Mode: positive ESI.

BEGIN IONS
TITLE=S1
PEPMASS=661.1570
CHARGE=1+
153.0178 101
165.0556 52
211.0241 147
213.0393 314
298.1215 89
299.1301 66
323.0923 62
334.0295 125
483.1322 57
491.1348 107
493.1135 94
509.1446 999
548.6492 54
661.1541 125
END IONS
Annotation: Tentative formulas, best first: C22H33N2O21+ 0.15. tR 397 s.

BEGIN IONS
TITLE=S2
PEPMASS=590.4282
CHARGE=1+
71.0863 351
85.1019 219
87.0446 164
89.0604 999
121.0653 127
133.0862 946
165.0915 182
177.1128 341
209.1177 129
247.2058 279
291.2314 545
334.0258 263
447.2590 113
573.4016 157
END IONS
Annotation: [M+NH4]+ of C31H56O9; a weak lead is CCCCCCCCCc1ccc(OCCOCCOCCOCCOCCOCCOCCOCCO)cc1 or something close to it. Confidence 0.52. tR 400 s.
Assigned peaks: m/z 71.0863 C5H11+; m/z 85.1019 C6H13+; m/z 87.0446 C4H7O2+; m/z 121.0653 C8H9O+; m/z 165.0915 C10H13O2+; m/z 209.1177 C12H17O3+; m/z 247.2058 C17H27O+; m/z 291.2314 C19H31O2+; m/z 447.2590 C22H39O9+; m/z 573.4016 C31H57O9+ loss of NH3
Possible structures for C31H56O9 [M+NH4]+ (probability): CCCCCCCCCc1ccc(OCCOCCOCCOCCOCCOCCOCCOCCO)cc1, p=0.42; CCCCCCC(C)(C)c1ccc(OCCOCCOCCOCCOCCOCCOCCOCCO)cc1, p=0.07; CCC(C)CCC(CC)c1ccc(OCCOCCOCCOCCOCCOCCOCCOCCO)cc1, p=0.03; not listed, p=0.48

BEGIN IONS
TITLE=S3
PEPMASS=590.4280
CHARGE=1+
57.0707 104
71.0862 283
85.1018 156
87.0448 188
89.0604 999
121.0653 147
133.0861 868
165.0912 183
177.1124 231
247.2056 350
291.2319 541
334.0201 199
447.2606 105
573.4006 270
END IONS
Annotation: [M+NH4]+ of C31H56O9; a weak lead is CCCCCCCCCc1ccc(OCCOCCOCCOCCOCCOCCOCCOCCO)cc1 or something close to it. Confidence 0.53. tR 403 s.
Assigned peaks: m/z 57.0707 C4H9+; m/z 71.0862 C5H11+; m/z 85.1018 C6H13+; m/z 87.0448 C4H7O2+; m/z 121.0653 C8H9O+; m/z 165.0912 C10H13O2+; m/z 247.2056 C17H27O+; m/z 291.2319 C19H31O2+; m/z 447.2606 C22H39O9+; m/z 573.4006 C31H57O9+ loss of NH3
Possible structures for C31H56O9 [M+NH4]+ (probability): CCCCCCCCCc1ccc(OCCOCCOCCOCCOCCOCCOCCOCCO)cc1, p=0.42; CCCCCCC(C)(C)c1ccc(OCCOCCOCCOCCOCCOCCOCCOCCO)cc1, p=0.07; CCC(C)CCC(CC)c1ccc(OCCOCCOCCOCCOCCOCCOCCOCCO)cc1, p=0.03; not listed, p=0.48

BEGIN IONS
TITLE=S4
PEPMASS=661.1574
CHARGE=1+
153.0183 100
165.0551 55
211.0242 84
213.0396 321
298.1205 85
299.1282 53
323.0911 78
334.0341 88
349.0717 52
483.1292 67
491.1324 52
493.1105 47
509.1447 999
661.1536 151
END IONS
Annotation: Tentative formulas, best first: C34H29O14+ 0.18. tR 403 s.

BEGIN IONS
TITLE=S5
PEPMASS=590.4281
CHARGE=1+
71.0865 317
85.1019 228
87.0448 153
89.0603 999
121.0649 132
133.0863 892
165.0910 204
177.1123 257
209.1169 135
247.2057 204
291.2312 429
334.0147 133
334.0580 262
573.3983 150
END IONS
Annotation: [M+NH4]+ of C31H56O9; a weak lead is CCCCCCCCCc1ccc(OCCOCCOCCOCCOCCOCCOCCOCCO)cc1 or something close to it. Confidence 0.52. tR 402 s.
Assigned peaks: m/z 71.0865 C5H11+; m/z 85.1019 C6H13+; m/z 87.0448 C4H7O2+; m/z 121.0649 C8H9O+; m/z 165.0910 C10H13O2+; m/z 209.1169 C12H17O3+; m/z 247.2057 C17H27O+; m/z 291.2312 C19H31O2+; m/z 573.3983 C31H57O9+ loss of NH3
Possible structures for C31H56O9 [M+NH4]+ (probability): CCCCCCCCCc1ccc(OCCOCCOCCOCCOCCOCCOCCOCCO)cc1, p=0.42; CCCCCCC(C)(C)c1ccc(OCCOCCOCCOCCOCCOCCOCCOCCO)cc1, p=0.07; CCC(C)CCC(CC)c1ccc(OCCOCCOCCOCCOCCOCCOCCOCCO)cc1, p=0.03; not listed, p=0.48

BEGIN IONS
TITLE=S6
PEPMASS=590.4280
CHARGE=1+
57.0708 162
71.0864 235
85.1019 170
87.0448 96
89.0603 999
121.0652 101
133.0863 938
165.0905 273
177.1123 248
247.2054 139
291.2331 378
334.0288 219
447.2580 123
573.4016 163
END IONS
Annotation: [M+NH4]+ of C31H56O9; a weak lead is CCCCCCCCCc1ccc(OCCOCCOCCOCCOCCOCCOCCOCCO)cc1 or something close to it. Confidence 0.53. tR 402 s.
Assigned peaks: m/z 57.0708 C4H9+; m/z 71.0864 C5H11+; m/z 85.1019 C6H13+; m/z 87.0448 C4H7O2+; m/z 121.0652 C8H9O+; m/z 165.0905 C10H13O2+; m/z 247.2054 C17H27O+; m/z 291.2331 C19H31O2+; m/z 447.2580 C22H39O9+; m/z 573.4016 C31H57O9+ loss of NH3
Possible structures for C31H56O9 [M+NH4]+ (probability): CCCCCCCCCc1ccc(OCCOCCOCCOCCOCCOCCOCCOCCO)cc1, p=0.42; CCCCCCC(C)(C)c1ccc(OCCOCCOCCOCCOCCOCCOCCOCCO)cc1, p=0.07; CCC(C)CCC(CC)c1ccc(OCCOCCOCCOCCOCCOCCOCCOCCO)cc1, p=0.03; not listed, p=0.48

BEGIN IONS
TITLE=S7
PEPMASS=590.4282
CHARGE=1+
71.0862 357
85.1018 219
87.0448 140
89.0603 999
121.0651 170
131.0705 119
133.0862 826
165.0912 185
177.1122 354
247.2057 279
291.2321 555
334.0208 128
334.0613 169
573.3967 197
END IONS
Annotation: [M+NH4]+ of C31H56O9; a weak lead is CCCCCCCCCc1ccc(OCCOCCOCCOCCOCCOCCOCCOCCO)cc1 or something close to it. Likely class: Phenol ethers. Confidence 0.52. tR 401 s.
Assigned peaks: m/z 71.0862 C5H11+; m/z 85.1018 C6H13+; m/z 87.0448 C4H7O2+; m/z 121.0651 C8H9O+; m/z 131.0705 C6H11O3+; m/z 165.0912 C10H13O2+; m/z 247.2057 C17H27O+; m/z 291.2321 C19H31O2+
Possible structures for C31H56O9 [M+NH4]+ (probability): CCCCCCCCCc1ccc(OCCOCCOCCOCCOCCOCCOCCOCCO)cc1, p=0.30; CCCCCCC(C)(C)c1ccc(OCCOCCOCCOCCOCCOCCOCCOCCO)cc1, p=0.20; not listed, p=0.50

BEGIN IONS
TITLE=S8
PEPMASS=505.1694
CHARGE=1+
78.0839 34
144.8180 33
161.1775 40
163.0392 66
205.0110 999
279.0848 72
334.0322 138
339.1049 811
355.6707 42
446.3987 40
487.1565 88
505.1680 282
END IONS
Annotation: Tentative formulas, best first: C23H30NaO11+ 0.33; C24H26N4NaO7+ 0.17. tR 395 s.

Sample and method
Species: Mentha x piperita
Acquired on: Orbitrap Fusion
This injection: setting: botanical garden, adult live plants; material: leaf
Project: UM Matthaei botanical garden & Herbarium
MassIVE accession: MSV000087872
